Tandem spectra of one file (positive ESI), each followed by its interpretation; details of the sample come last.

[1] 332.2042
* 69.0333 <2%> C4H5O+
* 81.0700 <2%> C6H9+
* 84.0027 <2%>
* 93.0699 <2%> C7H9+
* 95.0858 <3%> C7H11+
* 97.0105 <3%> C5H5S+
* 97.0653 <3%> C6H9O+
* 105.0697 <2%> C8H9+
* 107.0859 <3%> C8H11+
* 111.0804 <16%> C7H11O+
* 112.0207 <2%> C5H6NS+
* 112.0838 <2%>
* 119.0856 <2%> C9H11+
* 121.1007 <2%>
* 123.0804 <2%> C8H11O+
* 124.0214 <15%> C6H6NS+
* 125.0290 <10%>
* 126.0366 <4%> C6H8NS+
* 133.1000 <1%> C10H13+
* 138.0368 <10%> C7H8NS+
* 147.1167 <1%> C11H15+
* 150.0366 <2%> C8H8NS+
* 152.0158 <4%> C7H6NOS+
* 164.0532 <3%> C9H10NS+
* 165.0601 <2%>
* 166.0678 <3%> C9H12NS+
* 206.1000 <5%> C12H16NS+
* 220.1154 <5%> C13H18NS+
* 230.0997 <2%> C14H16NS+
* 232.1151 <2%> C14H18NS+
* 248.1103 <8%> C14H18NOS+ loss of C6H12
* 249.1131 <1%>
* 316.2094 <10%>
* 332.2045 <100%> precursor
-> Ion formula probably C20H30NOS+. (p = 0.58). Retention time: 807 s.

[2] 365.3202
* 81.0703 <6%> C6H9+
* 83.0850 <2%> C6H11+
* 95.0854 <14%> C7H11+
* 97.1009 <2%> C7H13+
* 105.0693 <2%> C8H9+
* 107.0848 <2%> C8H11+
* 109.1014 <4%> C8H13+
* 123.1165 <2%>
* 131.0852 <2%> C10H11+
* 137.1326 <2%>
* 142.0774 <3%>
* 143.0851 <3%> C11H11+
* 145.1014 <2%> C11H13+
* 155.0857 <2%> C12H11+
* 157.1010 <42%> C12H13+
* 158.1048 <5%>
* 159.1160 <16%> C12H15+
* 160.1200 <2%>
* 171.1167 <3%> C13H15+
* 183.1168 <3%> C14H15+
* 197.1317 <2%> C15H17+
* 199.1485 <2%> C15H19+
* 211.1476 <3%> C16H19+
* 225.1631 <2%> C17H21+
* 365.3197 <100%> precursor
-> Ion formula probably C27H41+. (p = 0.78). Retention time: 799 s.

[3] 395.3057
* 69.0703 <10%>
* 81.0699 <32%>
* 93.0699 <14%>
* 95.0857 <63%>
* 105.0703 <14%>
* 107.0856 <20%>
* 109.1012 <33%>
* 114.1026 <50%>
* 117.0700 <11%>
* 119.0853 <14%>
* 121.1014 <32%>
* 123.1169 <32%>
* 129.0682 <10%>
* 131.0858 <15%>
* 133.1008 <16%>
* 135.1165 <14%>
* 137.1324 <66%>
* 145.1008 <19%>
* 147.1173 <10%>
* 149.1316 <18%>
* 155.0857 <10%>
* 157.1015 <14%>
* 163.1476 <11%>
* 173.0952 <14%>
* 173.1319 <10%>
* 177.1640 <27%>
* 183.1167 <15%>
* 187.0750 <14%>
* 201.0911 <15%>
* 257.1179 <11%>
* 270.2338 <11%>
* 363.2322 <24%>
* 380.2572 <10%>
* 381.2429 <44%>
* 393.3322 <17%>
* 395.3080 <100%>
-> Low-mass fragments fit 157.1015 C12H13+, 155.0857 C12H11+, 147.1173 C11H15+, 145.1008 C11H13+, 135.1165 C10H15+, 133.1008 C10H13+, 131.0858 C10H11+, 119.0853 C9H11+, 117.0700 C9H9+, 109.1012 C8H13+, 107.0856 C8H11+, 105.0703 C8H9+, 95.0857 C7H11+, 93.0699 C7H9+, 81.0699 C6H9+, 69.0703 C5H9+. Formula candidates: C26H39N2O+ (77% of fragment height). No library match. Retention time: 794 s.

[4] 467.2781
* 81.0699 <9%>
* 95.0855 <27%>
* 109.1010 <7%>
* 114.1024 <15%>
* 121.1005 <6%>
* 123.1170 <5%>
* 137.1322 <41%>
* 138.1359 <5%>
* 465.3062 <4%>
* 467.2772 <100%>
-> Low-mass fragments fit 109.1010 C8H13+, 95.0855 C7H11+, 81.0699 C6H9+. Formula: undetermined. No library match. Retention time: 806 s.

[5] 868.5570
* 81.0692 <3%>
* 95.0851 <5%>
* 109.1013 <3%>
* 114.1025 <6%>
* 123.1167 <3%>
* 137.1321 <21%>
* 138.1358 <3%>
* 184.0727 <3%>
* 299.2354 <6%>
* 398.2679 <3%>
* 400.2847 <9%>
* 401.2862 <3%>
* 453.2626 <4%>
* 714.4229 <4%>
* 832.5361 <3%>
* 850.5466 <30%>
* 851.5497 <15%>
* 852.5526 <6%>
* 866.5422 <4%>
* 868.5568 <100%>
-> Mass differences fit H2O to 850.5466. Low-mass fragments fit 109.1013 C8H13+, 95.0851 C7H11+. Formula: undetermined. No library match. Retention time: 796 s.

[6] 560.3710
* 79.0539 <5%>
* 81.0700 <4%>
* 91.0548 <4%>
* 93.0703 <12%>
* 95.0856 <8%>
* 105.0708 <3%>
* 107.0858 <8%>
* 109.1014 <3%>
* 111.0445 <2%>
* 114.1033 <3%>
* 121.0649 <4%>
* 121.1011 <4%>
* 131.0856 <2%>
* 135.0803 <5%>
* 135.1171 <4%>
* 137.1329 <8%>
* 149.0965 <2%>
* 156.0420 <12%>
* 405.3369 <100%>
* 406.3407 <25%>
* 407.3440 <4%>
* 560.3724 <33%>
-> Low-mass fragments fit 107.0858 C8H11+, 95.0856 C7H11+, 93.0703 C7H9+. Formula candidates: C29H55NO7P+ (100% of fragment height). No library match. Retention time: 813 s.

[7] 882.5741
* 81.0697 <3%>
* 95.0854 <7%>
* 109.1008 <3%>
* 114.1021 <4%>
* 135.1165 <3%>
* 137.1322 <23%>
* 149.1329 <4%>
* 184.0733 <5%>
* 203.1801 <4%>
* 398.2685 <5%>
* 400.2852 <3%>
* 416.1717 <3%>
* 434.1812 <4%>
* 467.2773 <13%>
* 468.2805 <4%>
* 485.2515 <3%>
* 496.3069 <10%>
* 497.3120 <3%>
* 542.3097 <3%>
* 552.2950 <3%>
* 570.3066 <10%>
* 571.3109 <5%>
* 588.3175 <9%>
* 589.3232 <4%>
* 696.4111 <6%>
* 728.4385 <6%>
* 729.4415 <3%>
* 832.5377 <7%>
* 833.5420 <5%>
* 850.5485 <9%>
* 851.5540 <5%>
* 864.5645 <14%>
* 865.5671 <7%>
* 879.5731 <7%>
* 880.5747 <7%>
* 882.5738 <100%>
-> Mass differences fit H2O to 864.5645, CH4O to 850.5485. Low-mass fragments fit 149.1329 C11H17+, 135.1165 C10H15+, 109.1008 C8H13+, 95.0854 C7H11+, 81.0697 C6H9+. Formula: undetermined. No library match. Retention time: 825 s.

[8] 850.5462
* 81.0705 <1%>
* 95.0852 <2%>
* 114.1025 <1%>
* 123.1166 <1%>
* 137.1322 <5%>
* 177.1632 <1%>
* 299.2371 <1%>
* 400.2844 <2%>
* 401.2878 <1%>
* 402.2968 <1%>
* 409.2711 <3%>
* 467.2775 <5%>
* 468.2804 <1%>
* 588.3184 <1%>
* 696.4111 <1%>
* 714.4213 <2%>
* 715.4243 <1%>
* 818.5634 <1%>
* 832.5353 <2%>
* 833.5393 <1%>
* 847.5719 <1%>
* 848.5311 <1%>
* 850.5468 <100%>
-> Mass differences fit H2O to 832.5353. Low-mass fragments fit 95.0852 C7H11+, 81.0705 C6H9+. Formula: undetermined. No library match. Retention time: 804 s.

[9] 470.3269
* 72.0813 <10%> C4H10N+
* 81.0699 <36%> C6H9+
* 93.0699 <10%> C7H9+
* 95.0856 <79%> C7H11+
* 96.0888 <8%>
* 105.0701 <7%> C8H9+
* 107.0859 <15%> C8H11+
* 109.1010 <19%> C8H13+
* 114.1025 <10%>
* 119.0861 <10%> C9H11+
* 121.1012 <12%>
* 123.1171 <12%>
* 133.1011 <7%> C10H13+
* 137.1324 <79%>
* 138.0918 <14%> C8H12NO+
* 138.1360 <9%>
* 177.1628 <7%> C13H21+
* 184.0967 <18%> C9H14NO3+
* 190.1226 <7%> C12H16NO+
* 260.2015 <15%> C17H26NO+
* 272.2015 <8%> C18H26NO+
* 276.1603 <8%> C16H22NO3+
* 306.2066 <11%> C18H28NO3+
* 318.2072 <9%> C19H28NO3+
* 334.2013 <37%> C19H28NO4+
* 335.2050 <7%>
* 346.2014 <34%> C20H28NO4+
* 347.2052 <7%>
* 396.3260 <8%> C27H42NO+ loss of C2H2O3
* 442.3326 <32%> C28H44NO3+ loss of CO
* 443.3339 <10%>
* 452.3162 <12%> C29H42NO3+ loss of H2O
* 467.2774 <73%>
* 468.2815 <44%>
* 468.4077 <7%>
* 470.3272 <100%> precursor
-> Ion formula probably C29H44NO4+. (p = 0.72). Retention time: 824 s.

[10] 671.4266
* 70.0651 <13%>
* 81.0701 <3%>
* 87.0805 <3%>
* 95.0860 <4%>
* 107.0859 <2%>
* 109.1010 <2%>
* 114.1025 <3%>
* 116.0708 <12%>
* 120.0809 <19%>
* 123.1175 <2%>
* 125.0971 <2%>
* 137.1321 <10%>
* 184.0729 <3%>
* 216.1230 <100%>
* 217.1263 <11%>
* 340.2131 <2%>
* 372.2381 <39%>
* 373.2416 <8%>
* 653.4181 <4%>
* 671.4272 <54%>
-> Low-mass fragments fit 120.0809 C8H10N+, 116.0708 C5H10NO2+, 70.0651 C4H8N+. Commonly read as 120.0809 (phenylalanine immonium), though other structures fit. Formula: undetermined. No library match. Retention time: 806 s.

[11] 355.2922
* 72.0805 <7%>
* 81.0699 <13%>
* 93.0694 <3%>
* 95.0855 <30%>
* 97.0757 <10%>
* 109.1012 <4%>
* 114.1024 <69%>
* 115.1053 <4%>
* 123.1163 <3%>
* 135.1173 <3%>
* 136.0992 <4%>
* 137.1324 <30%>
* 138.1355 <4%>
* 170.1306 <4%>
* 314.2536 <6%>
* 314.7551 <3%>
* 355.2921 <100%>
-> Low-mass fragments fit 109.1012 C8H13+, 97.0757 C5H9N2+, 95.0855 C7H11+, 81.0699 C6H9+, 72.0805 C4H10N+. Formula: undetermined. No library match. Retention time: 804 s.

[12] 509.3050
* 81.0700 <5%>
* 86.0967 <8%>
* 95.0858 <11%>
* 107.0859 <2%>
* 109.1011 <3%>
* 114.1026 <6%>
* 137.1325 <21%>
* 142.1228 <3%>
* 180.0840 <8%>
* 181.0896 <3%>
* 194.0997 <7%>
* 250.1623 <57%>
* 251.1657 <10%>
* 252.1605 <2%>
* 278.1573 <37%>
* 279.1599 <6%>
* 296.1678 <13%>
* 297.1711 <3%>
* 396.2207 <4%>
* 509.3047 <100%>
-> Low-mass fragments fit 109.1011 C8H13+, 95.0858 C7H11+, 86.0967 C5H12N+, 81.0700 C6H9+. Formula candidates: C27H45N2O5S+ (100% of fragment height). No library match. Retention time: 794 s.

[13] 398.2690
* 79.0543 <2%>
* 81.0699 <20%> C6H9+
* 91.0544 <2%>
* 93.0699 <3%> C7H9+
* 95.0494 <2%>
* 95.0856 <46%> C7H11+
* 96.0890 <4%>
* 105.0700 <2%>
* 107.0853 <3%> C8H11+
* 109.1012 <7%> C8H13+
* 119.0855 <2%>
* 121.1012 <3%>
* 123.1167 <3%>
* 128.0340 <2%>
* 129.0697 <2%>
* 131.0855 <2%>
* 133.1011 <2%>
* 135.1168 <2%>
* 137.1324 <63%>
* 138.0548 <3%> C7H8NO2+
* 138.1360 <7%>
* 143.0854 <2%>
* 145.1011 <3%> C11H13+
* 147.0805 <2%>
* 161.0961 <2%>
* 163.1119 <2%>
* 171.1169 <2%>
* 177.1638 <2%>
* 244.1331 <2%>
* 262.1437 <13%> C15H20NO3+
* 263.1472 <2%>
* 274.1438 <4%> C16H20NO3+
* 299.2370 <11%> C21H31O+ loss of C4H5NO2
* 300.2402 <2%>
* 380.2586 <4%> C25H34NO2+ loss of H2O
* 398.2693 <100%> precursor
-> C25H36NO3+; most likely C25H35NO3 as [M+H]+. No structure assigned. (p = 0.77). Retention time: 829 s.

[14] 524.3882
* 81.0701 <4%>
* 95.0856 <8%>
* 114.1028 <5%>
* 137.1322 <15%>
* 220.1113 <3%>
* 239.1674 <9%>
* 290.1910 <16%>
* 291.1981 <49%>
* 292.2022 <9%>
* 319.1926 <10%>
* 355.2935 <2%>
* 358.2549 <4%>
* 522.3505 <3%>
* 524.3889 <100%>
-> Low-mass fragments fit 95.0856 C7H11+, 81.0701 C6H9+. Formula: undetermined. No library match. Retention time: 789 s.

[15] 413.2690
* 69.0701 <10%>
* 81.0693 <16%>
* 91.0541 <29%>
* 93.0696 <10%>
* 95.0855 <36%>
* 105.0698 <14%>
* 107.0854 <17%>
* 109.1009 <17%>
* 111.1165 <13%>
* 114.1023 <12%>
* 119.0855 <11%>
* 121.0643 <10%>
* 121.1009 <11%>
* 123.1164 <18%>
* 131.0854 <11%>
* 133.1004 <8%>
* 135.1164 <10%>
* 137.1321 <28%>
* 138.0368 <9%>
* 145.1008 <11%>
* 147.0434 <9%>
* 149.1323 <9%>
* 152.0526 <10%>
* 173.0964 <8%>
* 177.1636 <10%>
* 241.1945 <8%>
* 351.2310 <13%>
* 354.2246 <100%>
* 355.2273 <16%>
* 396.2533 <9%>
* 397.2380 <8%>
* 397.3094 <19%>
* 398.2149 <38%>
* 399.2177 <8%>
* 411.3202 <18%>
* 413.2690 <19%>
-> Low-mass fragments fit 149.1323 C11H17+, 145.1008 C11H13+, 135.1164 C10H15+, 131.0854 C10H11+, 119.0855 C9H11+, 111.1165 C8H15+, 109.1009 C8H13+, 107.0854 C8H11+, 105.0698 C8H9+, 95.0855 C7H11+, 93.0696 C7H9+, 91.0541 C7H7+, 69.0701 C5H9+. Commonly read as 91.0541 (benzyl or tropylium), though other structures fit. Formula: undetermined. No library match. Retention time: 817 s.

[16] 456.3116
* 69.0698 <2%> C5H9+
* 79.0544 <2%> C6H7+
* 81.0700 <12%> C6H9+
* 86.0600 <2%> C4H8NO+
* 93.0700 <4%> C7H9+
* 95.0854 <32%> C7H11+
* 96.0888 <2%>
* 105.0696 <3%> C8H9+
* 107.0852 <4%> C8H11+
* 109.1010 <8%> C8H13+
* 113.0598 <2%> C6H9O2+
* 114.1023 <3%>
* 119.0855 <2%> C9H11+
* 121.1010 <4%>
* 123.1167 <3%>
* 131.0853 <2%> C10H11+
* 133.1012 <3%> C10H13+
* 135.1167 <2%> C10H15+
* 137.1323 <30%>
* 138.1352 <3%>
* 149.1319 <2%> C11H17+
* 159.0439 <2%> C10H7O2+
* 161.0957 <2%> C11H13O+
* 161.1312 <2%> C12H17+
* 163.1487 <2%> C12H19+
* 170.0812 <2%> C8H12NO3+
* 173.0963 <4%> C12H13O+
* 177.0543 <4%> C10H9O3+
* 178.1223 <4%> C11H16NO+
* 192.1022 <3%> C11H14NO2+
* 206.1168 <4%> C12H16NO2+
* 220.0966 <10%> C12H14NO3+
* 377.2833 <2%> C27H37O+ loss of CH5NO3
* 395.2945 <8%> C27H39O2+ loss of CH3NO2
* 396.2983 <2%>
* 456.3104 <100%> precursor
-> Ion formula probably C28H42NO4+. (p = 0.78). Retention time: 795 s.

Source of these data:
Organism or sample type: Dictyonella (sponge)
Method: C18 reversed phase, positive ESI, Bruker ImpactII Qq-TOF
Setting: Solomon Islands
Material: frozen sponge tissue
Extract: dichloromethane-methanol (1:1)
Dataset: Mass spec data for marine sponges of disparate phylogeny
